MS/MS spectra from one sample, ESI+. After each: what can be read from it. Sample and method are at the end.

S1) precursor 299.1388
299.1378:999[C17H19N2O3+ (precursor)] 95.0865:161[C7H11+] 81.0705:87[C6H9+] 123.1179:85[C9H15+] 109.1019:64[C8H13+] 107.0861:55[C8H11+] 271.1485:51 97.1016:47[C7H13+] 121.9954:45 83.0862:44[C6H11+] 202.1095:41[C12H14N2O+•] 93.0704:41[C7H9+] 121.1027:35
Call: Ion formula probably C17H19N2O3+. A better scan would help confirm this. Retention time: 3.8 min.

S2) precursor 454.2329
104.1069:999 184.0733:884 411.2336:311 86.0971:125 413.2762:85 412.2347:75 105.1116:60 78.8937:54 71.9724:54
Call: Small ions: 104.1069 C5H14NO+, 86.0971 C5H12N+. Formula: undetermined. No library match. Retention time: 1.7 min.

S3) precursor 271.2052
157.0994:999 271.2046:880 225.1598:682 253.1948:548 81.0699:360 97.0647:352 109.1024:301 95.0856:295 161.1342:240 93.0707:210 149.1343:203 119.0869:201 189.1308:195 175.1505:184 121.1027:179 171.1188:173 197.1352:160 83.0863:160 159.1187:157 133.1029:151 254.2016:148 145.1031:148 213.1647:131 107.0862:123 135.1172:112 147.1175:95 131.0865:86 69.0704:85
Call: Ion formula C19H27O+; adduct and structure open. A better scan would help confirm this. Retention time: 3.8 min.

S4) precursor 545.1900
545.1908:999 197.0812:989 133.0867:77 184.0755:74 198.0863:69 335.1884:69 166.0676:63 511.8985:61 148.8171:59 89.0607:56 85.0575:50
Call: Small ions: 133.0867 C6H13O3+, 89.0607 C4H9O2+. Formula: undetermined. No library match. Retention time: 3.4 min.

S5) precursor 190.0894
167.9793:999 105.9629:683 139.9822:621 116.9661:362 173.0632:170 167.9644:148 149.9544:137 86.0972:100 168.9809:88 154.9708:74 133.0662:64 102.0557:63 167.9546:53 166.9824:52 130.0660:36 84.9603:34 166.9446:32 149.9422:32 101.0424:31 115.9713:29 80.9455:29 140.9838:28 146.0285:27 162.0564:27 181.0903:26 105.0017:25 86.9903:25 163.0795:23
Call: Likely formula C8H15NO2S ([M+H]+, ion C8H16NO2S+). Some main peaks are unassigned, so the spectrum may be mixed. Retention time: 1.5 min.

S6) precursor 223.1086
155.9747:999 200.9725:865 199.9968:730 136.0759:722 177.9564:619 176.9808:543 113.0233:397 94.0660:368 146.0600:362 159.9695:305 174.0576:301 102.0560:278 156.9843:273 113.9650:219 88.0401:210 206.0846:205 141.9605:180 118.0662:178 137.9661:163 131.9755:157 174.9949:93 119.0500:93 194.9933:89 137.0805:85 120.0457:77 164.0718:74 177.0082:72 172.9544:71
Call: Ion formula C11H15N2O3+; adduct and structure open. A better scan would help confirm this. Some main peaks are unassigned, so the spectrum may be mixed. Retention time: 1.2 min.

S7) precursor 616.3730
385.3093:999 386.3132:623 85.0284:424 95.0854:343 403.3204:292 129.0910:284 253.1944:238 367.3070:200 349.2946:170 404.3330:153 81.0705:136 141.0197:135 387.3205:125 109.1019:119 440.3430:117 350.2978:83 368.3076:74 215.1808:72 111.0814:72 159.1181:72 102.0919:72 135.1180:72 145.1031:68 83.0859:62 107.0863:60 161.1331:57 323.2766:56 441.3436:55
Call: Ion formula probably C32H55O11+. The selected precursor is its M+1 isotope peak. Retention time: 3.8 min.

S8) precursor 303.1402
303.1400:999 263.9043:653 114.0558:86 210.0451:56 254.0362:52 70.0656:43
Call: Small ions: 114.0558 C5H8NO2+, 70.0656 C4H8N+. Formula: undetermined. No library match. Retention time: 1.4 min.

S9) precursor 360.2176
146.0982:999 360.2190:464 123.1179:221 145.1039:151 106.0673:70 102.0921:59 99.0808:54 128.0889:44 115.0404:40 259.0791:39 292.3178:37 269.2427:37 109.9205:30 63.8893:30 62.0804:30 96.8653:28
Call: Small ions: 123.1179 C9H15+, 102.0921 C5H12NO+. Formula: undetermined. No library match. Retention time: 1.5 min.

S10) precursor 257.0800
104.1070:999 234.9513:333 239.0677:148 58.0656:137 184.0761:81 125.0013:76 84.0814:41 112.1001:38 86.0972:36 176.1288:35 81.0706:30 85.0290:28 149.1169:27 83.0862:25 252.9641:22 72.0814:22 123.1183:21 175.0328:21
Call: Small ions: 104.1070 C5H14NO+, 58.0656 C3H8N+. Formula: undetermined. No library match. Retention time: 0.5 min.

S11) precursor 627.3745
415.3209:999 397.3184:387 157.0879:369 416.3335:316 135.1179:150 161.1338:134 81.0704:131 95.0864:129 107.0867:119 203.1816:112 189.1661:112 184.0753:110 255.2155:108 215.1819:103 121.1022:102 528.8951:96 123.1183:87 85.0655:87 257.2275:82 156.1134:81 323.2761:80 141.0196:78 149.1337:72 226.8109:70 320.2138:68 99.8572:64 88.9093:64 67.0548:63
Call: Ion formula probably C33H55O11+. Retention time: 4.2 min.

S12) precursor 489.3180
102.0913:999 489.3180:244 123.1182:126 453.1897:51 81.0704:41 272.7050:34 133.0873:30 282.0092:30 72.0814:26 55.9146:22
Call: Formula candidates: C24H45N2O8+, score 0.10. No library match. Retention time: 2.9 min.

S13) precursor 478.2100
302.1742:999[C18H24NO3+] 303.1778:218 86.0972:126[C5H12N+] 304.1937:117 123.0450:46[C7H7O2+] 133.0881:38 464.0578:33 325.8307:32 89.0606:31 170.0112:29 128.0336:26 198.0108:25 123.0215:23
Call: Ion formula probably C24H32NO9+. Retention time: 3.5 min.

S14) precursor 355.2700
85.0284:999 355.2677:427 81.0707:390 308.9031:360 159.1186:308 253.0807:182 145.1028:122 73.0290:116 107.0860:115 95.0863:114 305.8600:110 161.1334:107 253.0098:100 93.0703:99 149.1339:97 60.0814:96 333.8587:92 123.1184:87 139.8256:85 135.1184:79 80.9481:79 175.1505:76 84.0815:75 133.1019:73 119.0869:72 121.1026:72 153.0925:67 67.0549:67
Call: Small ions: 133.1019 C10H13+, 107.0860 C8H11+, 95.0863 C7H11+, 93.0703 C7H9+, 85.0284 C4H5O2+, 84.0815 C5H10N+, 81.0707 C6H9+, 73.0290 C3H5O2+, 67.0549 C5H7+, 60.0814 C3H10N+. Formula: undetermined. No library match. Retention time: 4.5 min.

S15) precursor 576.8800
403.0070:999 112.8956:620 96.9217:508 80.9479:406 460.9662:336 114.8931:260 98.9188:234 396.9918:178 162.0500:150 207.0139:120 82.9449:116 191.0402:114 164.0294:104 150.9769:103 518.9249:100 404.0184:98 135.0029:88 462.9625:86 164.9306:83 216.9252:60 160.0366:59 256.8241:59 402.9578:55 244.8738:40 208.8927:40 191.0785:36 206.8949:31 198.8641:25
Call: Likely inorganic or metal-containing ion. Retention time: 0.3 min.

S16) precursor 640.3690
85.0284:999[C4H5O2+] 464.3369:969[C27H46NO5+] 465.3497:315 60.0815:238[C3H10N+] 81.0705:159[C6H9+] 95.0859:122[C7H11+] 93.0706:93[C7H9+] 133.1024:92 141.0201:86 126.0235:84 144.1035:80 79.0550:74[C6H7+] 128.0447:62
Call: Likely formula C33H53NO11 ([M+H]+, ion C33H54NO11+). Retention time: 3.8 min.

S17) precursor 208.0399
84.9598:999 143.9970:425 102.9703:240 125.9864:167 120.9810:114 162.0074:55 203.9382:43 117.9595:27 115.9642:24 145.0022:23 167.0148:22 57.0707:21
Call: Reads as calcium adduct ion (CaC7H10N3O2+). Retention time: 4.2 min.

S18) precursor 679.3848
464.2827:999[C22H42NO9+] 126.0221:259[C2H8NO3S+] 465.2838:249 201.1662:165[C12H25S+] 466.2902:134 215.1822:127[C13H27S+] 339.2723:73[C21H39OS+] 482.2986:61 192.1039:50[C8H18NO2S+] 214.8386:32 102.1202:30 52.9648:24
Call: Likely formula C32H55NO11S ([M+NH4]+, ion C32H59N2O11S+). Likely class: Steroids and steroid derivatives. Retention time: 3.6 min.
Possible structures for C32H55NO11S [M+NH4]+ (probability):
  0.17 CC(CCC(=O)NCCS(=O)(=O)O)C1CCC2C3C(O)CC4CC(OC5OC(CO)C(O)C(O)C5O)CCC4(C)C3CCC12C (in silico)
  0.04 CC(CCC(=O)NCCS(=O)(=O)O)C1CCC2C3C(OC4OC(CO)C(O)C(O)C4O)CC4CC(O)CCC4(C)C3CCC12C (in silico)
  0.79 other

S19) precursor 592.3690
85.0284:999[C4H5O2+] 592.3702:438[C29H54NO11+ (precursor)] 416.3368:437[C23H46NO5+] 184.0759:267[C12H10NO+] 60.0815:225[C3H10N+] 141.0195:175 89.0603:103[C4H9O2+] 417.3434:100 126.0227:70 144.1026:64[C7H14NO2+] 133.0878:62 95.0859:58[C7H11+] 576.2015:50 198.8199:47 104.1077:47[C5H14NO+] 226.2673:46 71.0756:41
Call: Likely formula C29H53NO11 ([M+H]+, ion C29H54NO11+). Retention time: 3.7 min.

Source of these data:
Species: Homo sapiens
Instrument: Q Exactive
Study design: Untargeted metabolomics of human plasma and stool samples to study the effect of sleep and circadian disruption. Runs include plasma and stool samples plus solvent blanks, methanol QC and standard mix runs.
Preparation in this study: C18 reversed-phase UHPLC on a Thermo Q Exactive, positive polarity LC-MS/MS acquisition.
Material: blood plasma
Method: C18 RP-UHPLC, positive mode, Q Exactive
Dataset: ONR HumanStudy
Keywords: Sleep
